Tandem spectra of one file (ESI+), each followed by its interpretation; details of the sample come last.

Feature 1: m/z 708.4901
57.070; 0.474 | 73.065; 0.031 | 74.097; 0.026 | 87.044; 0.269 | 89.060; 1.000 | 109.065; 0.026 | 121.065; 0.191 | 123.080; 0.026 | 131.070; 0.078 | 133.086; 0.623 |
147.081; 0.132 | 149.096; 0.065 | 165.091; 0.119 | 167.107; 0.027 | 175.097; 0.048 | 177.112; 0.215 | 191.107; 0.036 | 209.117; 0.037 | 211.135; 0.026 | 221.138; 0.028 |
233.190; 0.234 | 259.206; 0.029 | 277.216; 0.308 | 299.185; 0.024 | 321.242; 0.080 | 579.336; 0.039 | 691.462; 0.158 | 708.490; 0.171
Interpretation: [M+NH4]+ of C36H66O12; best candidate, uncertain: Octoxynol-11, CC(C)(C)CC(C)(C)c1ccc(OCCOCCOCCOCCOCCOCCOCCOCCOCCOCCOCCO)cc1. Class: Benzene and substituted derivatives. Estimated probability 0.65. It comes off at 5.9 min.
Candidates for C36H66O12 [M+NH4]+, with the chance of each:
65% Octoxynol-11, CC(C)(C)CC(C)(C)c1ccc(OCCOCCOCCOCCOCCOCCOCCOCCOCCOCCOCCO)cc1
3% CCCCCCCCc1ccc(OCCOCCOCCOCCOCCOCCOCCOCCOCCOCCOCCO)cc1
32% other
Peak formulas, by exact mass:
708.490: C36H70NO12+ (precursor)
691.462: C36H67O12+ loss of NH3
321.242: C20H33O3+
277.216: C18H29O2+
233.190: C16H25O+
177.112: C8H17O4+
175.097: C8H15O4+
165.091: C10H13O2+
149.096: C10H13O+
147.081: C10H11O+
133.086: C6H13O3+
131.070: C6H11O3+
121.065: C8H9O+
89.060: C4H9O2+
87.044: C4H7O2+
57.070: C4H9+

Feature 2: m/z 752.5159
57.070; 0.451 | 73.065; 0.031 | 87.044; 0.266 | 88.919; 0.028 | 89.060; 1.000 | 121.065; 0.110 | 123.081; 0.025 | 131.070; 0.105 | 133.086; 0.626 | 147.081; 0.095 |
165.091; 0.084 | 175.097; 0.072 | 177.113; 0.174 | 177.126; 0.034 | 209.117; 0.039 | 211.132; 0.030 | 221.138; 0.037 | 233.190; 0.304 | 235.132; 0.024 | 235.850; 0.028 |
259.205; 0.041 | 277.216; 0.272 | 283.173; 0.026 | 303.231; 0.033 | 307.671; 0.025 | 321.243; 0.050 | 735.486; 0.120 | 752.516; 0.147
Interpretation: Likely CC(C)(C)CC(C)(C)c1ccc(OCCOCCOCCOCCOCCOCCOCCOCCOCCOCCOCCOCCO)cc1 (C38H70O13, [M+NH4]+). Class: Benzene and substituted derivatives. Estimated probability 0.74. It comes off at 5.9 min.
Candidates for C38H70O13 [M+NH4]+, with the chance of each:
74% CC(C)(C)CC(C)(C)c1ccc(OCCOCCOCCOCCOCCOCCOCCOCCOCCOCCOCCOCCO)cc1
4% CCCCCCCCc1ccc(OCCOCCOCCOCCOCCOCCOCCOCCOCCOCCOCCOCCO)cc1
22% other
Peak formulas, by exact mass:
752.516: C38H74NO13+ (precursor)
735.486: C38H71O13+ loss of NH3
321.243: C20H33O3+
277.216: C18H29O2+
259.205: C18H27O+
233.190: C16H25O+
177.113: C8H17O4+
175.097: C8H15O4+
165.091: C10H13O2+
147.081: C10H11O+
133.086: C6H13O3+
131.070: C6H11O3+
121.065: C8H9O+
89.060: C4H9O2+
87.044: C4H7O2+
57.070: C4H9+

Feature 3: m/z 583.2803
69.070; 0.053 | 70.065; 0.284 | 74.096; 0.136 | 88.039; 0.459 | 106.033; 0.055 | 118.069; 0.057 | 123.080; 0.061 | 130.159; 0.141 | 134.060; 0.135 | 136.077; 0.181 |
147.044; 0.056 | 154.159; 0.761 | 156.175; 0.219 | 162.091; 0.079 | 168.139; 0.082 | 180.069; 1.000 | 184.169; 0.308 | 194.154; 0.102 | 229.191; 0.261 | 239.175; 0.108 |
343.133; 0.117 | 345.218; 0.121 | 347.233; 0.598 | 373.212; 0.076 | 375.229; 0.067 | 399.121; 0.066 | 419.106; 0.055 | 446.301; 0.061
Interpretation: By mass alone: 168.139 C10H18NO+, 156.175 C10H22N+, 154.159 C10H20N+, 136.077 C8H10NO+, 130.159 C8H20N+, 88.039 C3H6NO2+, 74.096 C4H12N+, 70.065 C4H8N+, 69.070 C5H9+. No formula scored well. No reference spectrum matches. It comes off at 6.0 min.

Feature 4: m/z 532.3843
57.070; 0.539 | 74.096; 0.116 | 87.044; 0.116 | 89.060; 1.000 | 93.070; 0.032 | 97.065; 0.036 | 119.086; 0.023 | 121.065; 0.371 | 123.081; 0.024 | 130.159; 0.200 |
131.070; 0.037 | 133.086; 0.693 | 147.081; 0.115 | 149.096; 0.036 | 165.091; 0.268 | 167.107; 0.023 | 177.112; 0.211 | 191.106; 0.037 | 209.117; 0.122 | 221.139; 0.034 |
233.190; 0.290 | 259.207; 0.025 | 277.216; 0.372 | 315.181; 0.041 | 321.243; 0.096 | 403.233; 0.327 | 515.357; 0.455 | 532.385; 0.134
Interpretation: Best ion formula, uncertain: C28H54NO8+. Estimated probability 0.83. It comes off at 6.0 min.
Peak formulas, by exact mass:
532.385: C28H54NO8+ (precursor)
515.357: C28H51O8+ loss of NH3
403.233: C20H35O8+
315.181: C16H27O6+
277.216: C18H29O2+
233.190: C16H25O+
209.117: C12H17O3+
165.091: C10H13O2+
147.081: C10H11O+
121.065: C8H9O+
87.044: C4H7O2+
57.070: C4H9+

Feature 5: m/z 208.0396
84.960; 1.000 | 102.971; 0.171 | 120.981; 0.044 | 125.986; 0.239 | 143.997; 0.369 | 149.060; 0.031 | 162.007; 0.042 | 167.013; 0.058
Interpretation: Likely calcium adduct ion: CaC7H10N3O2+. Estimated probability 0.80. It comes off at 6.0 min.

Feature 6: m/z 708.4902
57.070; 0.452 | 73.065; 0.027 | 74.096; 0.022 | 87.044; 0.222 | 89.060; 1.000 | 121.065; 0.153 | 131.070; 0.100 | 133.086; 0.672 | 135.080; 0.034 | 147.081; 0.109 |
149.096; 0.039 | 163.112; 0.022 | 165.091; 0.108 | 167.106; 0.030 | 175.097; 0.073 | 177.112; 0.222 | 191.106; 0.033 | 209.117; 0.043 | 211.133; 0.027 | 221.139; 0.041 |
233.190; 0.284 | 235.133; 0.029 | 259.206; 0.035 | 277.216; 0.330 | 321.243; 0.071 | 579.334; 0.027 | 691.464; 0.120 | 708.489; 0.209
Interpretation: [M+NH4]+ of C36H66O12; best candidate, uncertain: Octoxynol-11, CC(C)(C)CC(C)(C)c1ccc(OCCOCCOCCOCCOCCOCCOCCOCCOCCOCCOCCO)cc1. Estimated probability 0.65. It comes off at 6.0 min.
Candidates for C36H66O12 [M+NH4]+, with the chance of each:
65% Octoxynol-11, CC(C)(C)CC(C)(C)c1ccc(OCCOCCOCCOCCOCCOCCOCCOCCOCCOCCOCCO)cc1
3% CCCCCCCCc1ccc(OCCOCCOCCOCCOCCOCCOCCOCCOCCOCCOCCO)cc1
32% other
Peak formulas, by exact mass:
708.489: C36H70NO12+ (precursor)
691.464: C36H67O12+ loss of NH3
321.243: C20H33O3+
277.216: C18H29O2+
233.190: C16H25O+
221.139: C10H21O5+
209.117: C12H17O3+
177.112: C8H17O4+
175.097: C8H15O4+
165.091: C10H13O2+
147.081: C10H11O+
133.086: C6H13O3+
131.070: C6H11O3+
121.065: C8H9O+
89.060: C4H9O2+
87.044: C4H7O2+
57.070: C4H9+

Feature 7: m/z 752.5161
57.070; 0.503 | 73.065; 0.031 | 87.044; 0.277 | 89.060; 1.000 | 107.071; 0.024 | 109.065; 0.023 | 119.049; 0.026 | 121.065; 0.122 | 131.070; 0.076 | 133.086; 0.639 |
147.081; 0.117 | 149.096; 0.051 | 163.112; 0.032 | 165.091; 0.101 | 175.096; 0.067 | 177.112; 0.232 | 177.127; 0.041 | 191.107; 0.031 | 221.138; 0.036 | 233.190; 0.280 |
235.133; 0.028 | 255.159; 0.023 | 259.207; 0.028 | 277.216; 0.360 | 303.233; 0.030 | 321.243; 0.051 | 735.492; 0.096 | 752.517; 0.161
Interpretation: Likely CC(C)(C)CC(C)(C)c1ccc(OCCOCCOCCOCCOCCOCCOCCOCCOCCOCCOCCOCCO)cc1 (C38H70O13, [M+NH4]+). Class: Benzene and substituted derivatives. Estimated probability 0.74. It comes off at 6.1 min.
Candidates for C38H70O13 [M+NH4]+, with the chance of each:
74% CC(C)(C)CC(C)(C)c1ccc(OCCOCCOCCOCCOCCOCCOCCOCCOCCOCCOCCOCCO)cc1
4% CCCCCCCCc1ccc(OCCOCCOCCOCCOCCOCCOCCOCCOCCOCCOCCOCCO)cc1
22% other
Peak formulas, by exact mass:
752.517: C38H74NO13+ (precursor)
735.492: C38H71O13+ loss of NH3
321.243: C20H33O3+
277.216: C18H29O2+
233.190: C16H25O+
177.127: C12H17O+
177.112: C8H17O4+
175.096: C8H15O4+
165.091: C10H13O2+
149.096: C10H13O+
147.081: C10H11O+
133.086: C6H13O3+
131.070: C6H11O3+
121.065: C8H9O+
89.060: C4H9O2+
87.044: C4H7O2+
57.070: C4H9+

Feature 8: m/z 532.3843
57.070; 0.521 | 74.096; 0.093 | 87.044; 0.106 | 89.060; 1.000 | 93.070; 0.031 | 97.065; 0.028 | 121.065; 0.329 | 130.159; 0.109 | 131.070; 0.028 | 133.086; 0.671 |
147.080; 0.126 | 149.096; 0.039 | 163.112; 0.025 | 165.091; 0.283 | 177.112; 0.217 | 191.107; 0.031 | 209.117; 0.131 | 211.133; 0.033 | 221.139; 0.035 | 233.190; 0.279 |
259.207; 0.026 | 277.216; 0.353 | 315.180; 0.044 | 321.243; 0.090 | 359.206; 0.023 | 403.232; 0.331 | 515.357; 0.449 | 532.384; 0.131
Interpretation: [M+NH4]+ of C28H50O8; best candidate, uncertain: CC(C)(C)CC(C)(C)c1ccc(OCCOCCOCCOCCOCCOCCOCCO)cc1. Estimated probability 0.66. It comes off at 6.1 min.
Candidates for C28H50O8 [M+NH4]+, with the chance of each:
66% CC(C)(C)CC(C)(C)c1ccc(OCCOCCOCCOCCOCCOCCOCCO)cc1
34% other
Peak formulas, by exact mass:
532.384: C28H54NO8+ (precursor)
515.357: C28H51O8+ loss of NH3
403.232: C20H35O8+
315.180: C16H27O6+
277.216: C18H29O2+
233.190: C16H25O+
209.117: C12H17O3+
165.091: C10H13O2+
147.080: C10H11O+
121.065: C8H9O+
87.044: C4H7O2+
57.070: C4H9+

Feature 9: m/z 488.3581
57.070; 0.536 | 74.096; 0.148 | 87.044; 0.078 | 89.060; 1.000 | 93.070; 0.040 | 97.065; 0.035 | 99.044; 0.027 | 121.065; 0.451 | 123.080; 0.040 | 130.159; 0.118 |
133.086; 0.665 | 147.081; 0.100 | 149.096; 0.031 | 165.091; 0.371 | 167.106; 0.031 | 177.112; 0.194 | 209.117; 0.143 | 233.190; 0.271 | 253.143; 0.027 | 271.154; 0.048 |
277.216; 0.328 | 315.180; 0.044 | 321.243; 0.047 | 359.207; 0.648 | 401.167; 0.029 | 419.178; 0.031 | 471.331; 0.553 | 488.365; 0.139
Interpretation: Likely CC(C)(C)CC(C)(C)c1ccc(OCCOCCOCCOCCOCCOCCO)cc1 (C26H46O7, [M+NH4]+). Class: Benzene and substituted derivatives. Estimated probability 0.78. It comes off at 6.1 min.
Candidates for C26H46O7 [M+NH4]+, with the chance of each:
78% CC(C)(C)CC(C)(C)c1ccc(OCCOCCOCCOCCOCCOCCO)cc1
22% other
Peak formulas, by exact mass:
471.331: C26H47O7+ loss of NH3
359.207: C18H31O7+
315.180: C16H27O6+
271.154: C14H23O5+
233.190: C16H25O+
209.117: C12H17O3+
165.091: C10H13O2+
147.081: C10H11O+
121.065: C8H9O+
93.070: C7H9+
87.044: C4H7O2+
57.070: C4H9+

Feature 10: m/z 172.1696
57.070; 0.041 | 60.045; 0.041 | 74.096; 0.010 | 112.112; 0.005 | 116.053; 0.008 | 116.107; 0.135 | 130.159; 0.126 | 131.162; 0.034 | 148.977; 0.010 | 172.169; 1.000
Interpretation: Likely N,N-Dibutylacetamide, CCCCN(CCCC)C(C)=O (C10H21NO, [M+H]+). Estimated probability 0.71. It comes off at 6.1 min.
Candidates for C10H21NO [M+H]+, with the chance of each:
71% N,N-Dibutylacetamide, CCCCN(CCCC)C(C)=O
29% other
Peak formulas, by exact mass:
172.169: C10H22NO+ (precursor)
130.159: C8H20N+ loss of C2H2O
116.107: C6H14NO+ loss of C4H8
74.096: C4H12N+ loss of C6H10O
60.045: C2H6NO+
57.070: C4H9+

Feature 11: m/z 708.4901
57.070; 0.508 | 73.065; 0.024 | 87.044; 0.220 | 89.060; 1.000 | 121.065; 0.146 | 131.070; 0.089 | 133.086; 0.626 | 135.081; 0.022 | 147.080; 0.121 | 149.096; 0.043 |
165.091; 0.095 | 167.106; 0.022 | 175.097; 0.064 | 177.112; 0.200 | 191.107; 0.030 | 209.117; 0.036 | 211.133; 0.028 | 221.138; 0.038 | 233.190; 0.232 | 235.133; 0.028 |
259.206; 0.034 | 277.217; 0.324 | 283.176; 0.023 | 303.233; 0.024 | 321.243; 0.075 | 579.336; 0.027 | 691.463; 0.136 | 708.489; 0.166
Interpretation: [M+NH4]+ of C36H66O12; best candidate, uncertain: Octoxynol-11, CC(C)(C)CC(C)(C)c1ccc(OCCOCCOCCOCCOCCOCCOCCOCCOCCOCCOCCO)cc1. Class: Benzene and substituted derivatives. Estimated probability 0.65. It comes off at 6.1 min.
Candidates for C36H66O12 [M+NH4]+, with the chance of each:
65% Octoxynol-11, CC(C)(C)CC(C)(C)c1ccc(OCCOCCOCCOCCOCCOCCOCCOCCOCCOCCOCCO)cc1
3% CCCCCCCCc1ccc(OCCOCCOCCOCCOCCOCCOCCOCCOCCOCCOCCO)cc1
32% other
Peak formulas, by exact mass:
708.489: C36H70NO12+ (precursor)
691.463: C36H67O12+ loss of NH3
321.243: C20H33O3+
277.217: C18H29O2+
233.190: C16H25O+
177.112: C8H17O4+
175.097: C8H15O4+
165.091: C10H13O2+
149.096: C10H13O+
147.080: C10H11O+
133.086: C6H13O3+
131.070: C6H11O3+
121.065: C8H9O+
89.060: C4H9O2+
87.044: C4H7O2+
57.070: C4H9+

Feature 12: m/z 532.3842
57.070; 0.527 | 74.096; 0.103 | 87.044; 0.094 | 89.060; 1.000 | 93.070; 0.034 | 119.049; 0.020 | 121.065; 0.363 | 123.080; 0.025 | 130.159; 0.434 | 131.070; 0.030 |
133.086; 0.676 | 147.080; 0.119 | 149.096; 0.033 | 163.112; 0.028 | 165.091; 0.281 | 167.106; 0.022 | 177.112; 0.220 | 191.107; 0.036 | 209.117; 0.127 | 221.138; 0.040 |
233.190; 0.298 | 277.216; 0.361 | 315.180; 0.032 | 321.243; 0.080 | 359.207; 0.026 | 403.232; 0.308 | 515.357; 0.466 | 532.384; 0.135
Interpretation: Best ion formula, uncertain: C28H54NO8+. Estimated probability 0.83. It comes off at 6.2 min.
Peak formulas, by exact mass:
532.384: C28H54NO8+ (precursor)
515.357: C28H51O8+ loss of NH3
403.232: C20H35O8+
277.216: C18H29O2+
233.190: C16H25O+
209.117: C12H17O3+
165.091: C10H13O2+
147.080: C10H11O+
121.065: C8H9O+
87.044: C4H7O2+
57.070: C4H9+

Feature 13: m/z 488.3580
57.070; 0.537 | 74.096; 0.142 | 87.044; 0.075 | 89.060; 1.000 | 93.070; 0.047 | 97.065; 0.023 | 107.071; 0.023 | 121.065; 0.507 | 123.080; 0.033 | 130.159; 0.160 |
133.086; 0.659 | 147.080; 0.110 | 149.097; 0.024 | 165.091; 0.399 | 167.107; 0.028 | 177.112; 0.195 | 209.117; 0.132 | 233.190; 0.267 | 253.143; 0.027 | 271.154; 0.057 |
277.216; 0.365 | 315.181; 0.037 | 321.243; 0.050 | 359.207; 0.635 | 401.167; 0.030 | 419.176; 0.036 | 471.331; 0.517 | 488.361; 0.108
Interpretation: Likely CC(C)(C)CC(C)(C)c1ccc(OCCOCCOCCOCCOCCOCCO)cc1 (C26H46O7, [M+NH4]+). Class: Benzene and substituted derivatives. Estimated probability 0.78. It comes off at 6.2 min.
Candidates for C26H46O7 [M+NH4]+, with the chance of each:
78% CC(C)(C)CC(C)(C)c1ccc(OCCOCCOCCOCCOCCOCCO)cc1
22% other
Peak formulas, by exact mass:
488.361: C26H50NO7+ (precursor)
471.331: C26H47O7+ loss of NH3
359.207: C18H31O7+
271.154: C14H23O5+
233.190: C16H25O+
209.117: C12H17O3+
165.091: C10H13O2+
147.080: C10H11O+
121.065: C8H9O+
93.070: C7H9+
87.044: C4H7O2+
57.070: C4H9+

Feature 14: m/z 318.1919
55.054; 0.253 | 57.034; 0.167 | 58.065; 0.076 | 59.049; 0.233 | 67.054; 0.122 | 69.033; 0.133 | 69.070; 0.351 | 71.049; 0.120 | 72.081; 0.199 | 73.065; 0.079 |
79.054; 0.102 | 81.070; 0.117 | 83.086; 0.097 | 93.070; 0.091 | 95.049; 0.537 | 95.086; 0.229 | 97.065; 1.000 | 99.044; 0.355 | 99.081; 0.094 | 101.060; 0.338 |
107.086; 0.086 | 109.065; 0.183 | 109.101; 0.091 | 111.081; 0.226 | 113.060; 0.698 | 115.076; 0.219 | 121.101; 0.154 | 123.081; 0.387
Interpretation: C15H28NO6+; most likely C15H24O6 as [M+NH4]+. No structure assigned. Estimated probability 0.86. It comes off at 6.2 min.
Peak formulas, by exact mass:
123.081: C8H11O+
121.101: C9H13+
115.076: C6H11O2+
113.060: C6H9O2+
111.081: C7H11O+
109.101: C8H13+
109.065: C7H9O+
107.086: C8H11+
101.060: C5H9O2+
99.081: C6H11O+
99.044: C5H7O2+
97.065: C6H9O+
95.086: C7H11+
95.049: C6H7O+
93.070: C7H9+
83.086: C6H11+
81.070: C6H9+
79.054: C6H7+
73.065: C4H9O+
71.049: C4H7O+
69.070: C5H9+
69.033: C4H5O+
67.054: C5H7+
59.049: C3H7O+
57.034: C3H5O+
55.054: C4H7+

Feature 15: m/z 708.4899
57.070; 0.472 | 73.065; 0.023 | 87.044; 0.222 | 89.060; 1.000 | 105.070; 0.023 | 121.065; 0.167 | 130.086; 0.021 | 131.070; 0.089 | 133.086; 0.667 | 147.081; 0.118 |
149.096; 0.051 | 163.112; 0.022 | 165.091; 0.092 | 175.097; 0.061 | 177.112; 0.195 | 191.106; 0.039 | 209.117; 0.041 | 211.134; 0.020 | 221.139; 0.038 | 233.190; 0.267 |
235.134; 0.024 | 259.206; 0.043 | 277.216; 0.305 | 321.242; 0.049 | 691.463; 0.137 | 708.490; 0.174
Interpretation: [M+NH4]+ of C36H66O12; best candidate, uncertain: Octoxynol-11, CC(C)(C)CC(C)(C)c1ccc(OCCOCCOCCOCCOCCOCCOCCOCCOCCOCCOCCO)cc1. Estimated probability 0.65. It comes off at 6.2 min.
Candidates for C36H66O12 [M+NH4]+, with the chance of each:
65% Octoxynol-11, CC(C)(C)CC(C)(C)c1ccc(OCCOCCOCCOCCOCCOCCOCCOCCOCCOCCOCCO)cc1
3% CCCCCCCCc1ccc(OCCOCCOCCOCCOCCOCCOCCOCCOCCOCCOCCO)cc1
32% other
Peak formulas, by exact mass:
708.490: C36H70NO12+ (precursor)
691.463: C36H67O12+ loss of NH3
321.242: C20H33O3+
277.216: C18H29O2+
259.206: C18H27O+
233.190: C16H25O+
209.117: C12H17O3+
177.112: C8H17O4+
175.097: C8H15O4+
165.091: C10H13O2+
149.096: C10H13O+
147.081: C10H11O+
133.086: C6H13O3+
131.070: C6H11O3+
121.065: C8H9O+
89.060: C4H9O2+
87.044: C4H7O2+
57.070: C4H9+

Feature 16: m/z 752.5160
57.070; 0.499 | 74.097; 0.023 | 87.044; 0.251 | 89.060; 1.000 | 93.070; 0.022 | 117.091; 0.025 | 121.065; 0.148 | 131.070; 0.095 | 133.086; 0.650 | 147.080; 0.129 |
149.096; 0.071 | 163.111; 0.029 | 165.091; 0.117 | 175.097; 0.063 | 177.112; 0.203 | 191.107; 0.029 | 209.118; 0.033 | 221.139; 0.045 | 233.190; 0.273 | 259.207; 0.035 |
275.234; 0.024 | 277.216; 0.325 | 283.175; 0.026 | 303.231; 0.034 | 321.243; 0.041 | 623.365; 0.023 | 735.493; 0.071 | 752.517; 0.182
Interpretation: Likely CC(C)(C)CC(C)(C)c1ccc(OCCOCCOCCOCCOCCOCCOCCOCCOCCOCCOCCOCCO)cc1 (C38H70O13, [M+NH4]+). Class: Benzene and substituted derivatives. Estimated probability 0.74. It comes off at 6.3 min.
Candidates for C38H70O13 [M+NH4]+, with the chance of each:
74% CC(C)(C)CC(C)(C)c1ccc(OCCOCCOCCOCCOCCOCCOCCOCCOCCOCCOCCOCCO)cc1
4% CCCCCCCCc1ccc(OCCOCCOCCOCCOCCOCCOCCOCCOCCOCCOCCOCCO)cc1
22% other
Peak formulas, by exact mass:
752.517: C38H74NO13+ (precursor)
735.493: C38H71O13+ loss of NH3
321.243: C20H33O3+
277.216: C18H29O2+
233.190: C16H25O+
221.139: C10H21O5+
177.112: C8H17O4+
175.097: C8H15O4+
165.091: C10H13O2+
149.096: C10H13O+
147.080: C10H11O+
133.086: C6H13O3+
131.070: C6H11O3+
121.065: C8H9O+
89.060: C4H9O2+
87.044: C4H7O2+
57.070: C4H9+

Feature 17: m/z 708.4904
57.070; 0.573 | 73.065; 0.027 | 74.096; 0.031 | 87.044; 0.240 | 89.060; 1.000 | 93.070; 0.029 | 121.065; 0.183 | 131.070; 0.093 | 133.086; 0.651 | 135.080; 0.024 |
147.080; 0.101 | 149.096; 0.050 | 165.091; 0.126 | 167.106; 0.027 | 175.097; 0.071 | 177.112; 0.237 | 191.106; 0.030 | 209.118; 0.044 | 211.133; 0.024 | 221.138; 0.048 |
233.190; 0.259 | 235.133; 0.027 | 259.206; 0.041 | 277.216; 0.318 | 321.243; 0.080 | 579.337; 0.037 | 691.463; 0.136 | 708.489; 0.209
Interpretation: [M+NH4]+ of C36H66O12; best candidate, uncertain: Octoxynol-11, CC(C)(C)CC(C)(C)c1ccc(OCCOCCOCCOCCOCCOCCOCCOCCOCCOCCOCCO)cc1. Class: Benzene and substituted derivatives. Estimated probability 0.65. It comes off at 6.3 min.
Candidates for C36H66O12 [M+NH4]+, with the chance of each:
65% Octoxynol-11, CC(C)(C)CC(C)(C)c1ccc(OCCOCCOCCOCCOCCOCCOCCOCCOCCOCCOCCO)cc1
3% CCCCCCCCc1ccc(OCCOCCOCCOCCOCCOCCOCCOCCOCCOCCOCCO)cc1
32% other
Peak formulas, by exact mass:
708.489: C36H70NO12+ (precursor)
691.463: C36H67O12+ loss of NH3
321.243: C20H33O3+
277.216: C18H29O2+
259.206: C18H27O+
233.190: C16H25O+
221.138: C10H21O5+
209.118: C12H17O3+
177.112: C8H17O4+
175.097: C8H15O4+
165.091: C10H13O2+
149.096: C10H13O+
147.080: C10H11O+
133.086: C6H13O3+
131.070: C6H11O3+
121.065: C8H9O+
89.060: C4H9O2+
87.044: C4H7O2+
57.070: C4H9+

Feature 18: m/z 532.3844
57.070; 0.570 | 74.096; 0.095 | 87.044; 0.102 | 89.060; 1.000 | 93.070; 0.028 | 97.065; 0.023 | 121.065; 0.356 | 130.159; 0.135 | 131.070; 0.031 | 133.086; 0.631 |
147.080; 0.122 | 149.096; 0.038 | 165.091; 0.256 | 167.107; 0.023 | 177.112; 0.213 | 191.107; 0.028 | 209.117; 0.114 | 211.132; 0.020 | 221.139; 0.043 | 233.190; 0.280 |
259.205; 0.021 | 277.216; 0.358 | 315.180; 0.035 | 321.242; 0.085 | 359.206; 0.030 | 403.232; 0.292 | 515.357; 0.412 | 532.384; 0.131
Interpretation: [M+NH4]+ of C28H50O8; best candidate, uncertain: CC(C)(C)CC(C)(C)c1ccc(OCCOCCOCCOCCOCCOCCOCCO)cc1. Estimated probability 0.66. It comes off at 6.4 min.
Candidates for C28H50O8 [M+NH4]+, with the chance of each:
66% CC(C)(C)CC(C)(C)c1ccc(OCCOCCOCCOCCOCCOCCOCCO)cc1
34% other
Peak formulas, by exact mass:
532.384: C28H54NO8+ (precursor)
515.357: C28H51O8+ loss of NH3
403.232: C20H35O8+
277.216: C18H29O2+
233.190: C16H25O+
209.117: C12H17O3+
165.091: C10H13O2+
147.080: C10H11O+
121.065: C8H9O+
87.044: C4H7O2+
57.070: C4H9+

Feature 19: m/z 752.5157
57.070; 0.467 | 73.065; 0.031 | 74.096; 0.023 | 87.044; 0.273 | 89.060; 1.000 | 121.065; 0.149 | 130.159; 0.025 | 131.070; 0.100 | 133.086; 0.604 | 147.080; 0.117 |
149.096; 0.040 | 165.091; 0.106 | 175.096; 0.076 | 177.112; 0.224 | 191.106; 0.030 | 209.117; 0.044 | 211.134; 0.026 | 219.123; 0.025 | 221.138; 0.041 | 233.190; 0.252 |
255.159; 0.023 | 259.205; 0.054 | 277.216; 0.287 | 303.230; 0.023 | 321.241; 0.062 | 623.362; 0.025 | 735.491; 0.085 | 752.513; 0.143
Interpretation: Likely CC(C)(C)CC(C)(C)c1ccc(OCCOCCOCCOCCOCCOCCOCCOCCOCCOCCOCCOCCO)cc1 (C38H70O13, [M+NH4]+). Class: Benzene and substituted derivatives. Estimated probability 0.74. It comes off at 6.4 min.
Candidates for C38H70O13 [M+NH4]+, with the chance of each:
74% CC(C)(C)CC(C)(C)c1ccc(OCCOCCOCCOCCOCCOCCOCCOCCOCCOCCOCCOCCO)cc1
4% CCCCCCCCc1ccc(OCCOCCOCCOCCOCCOCCOCCOCCOCCOCCOCCOCCO)cc1
22% other
Peak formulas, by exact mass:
752.513: C38H74NO13+ (precursor)
735.491: C38H71O13+ loss of NH3
321.241: C20H33O3+
277.216: C18H29O2+
259.205: C18H27O+
233.190: C16H25O+
221.138: C10H21O5+
209.117: C12H17O3+
177.112: C8H17O4+
175.096: C8H15O4+
165.091: C10H13O2+
149.096: C10H13O+
147.080: C10H11O+
133.086: C6H13O3+
131.070: C6H11O3+
121.065: C8H9O+
89.060: C4H9O2+
87.044: C4H7O2+
57.070: C4H9+

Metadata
Species named by the depositors: Cyanobacteria
Mass spectrometer: Q Exactive
Study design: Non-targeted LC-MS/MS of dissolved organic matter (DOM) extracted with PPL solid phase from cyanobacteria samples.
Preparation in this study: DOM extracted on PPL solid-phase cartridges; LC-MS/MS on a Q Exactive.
Material: dissolved organic matter PPL extract
Extract: PPL solid phase extraction
Study: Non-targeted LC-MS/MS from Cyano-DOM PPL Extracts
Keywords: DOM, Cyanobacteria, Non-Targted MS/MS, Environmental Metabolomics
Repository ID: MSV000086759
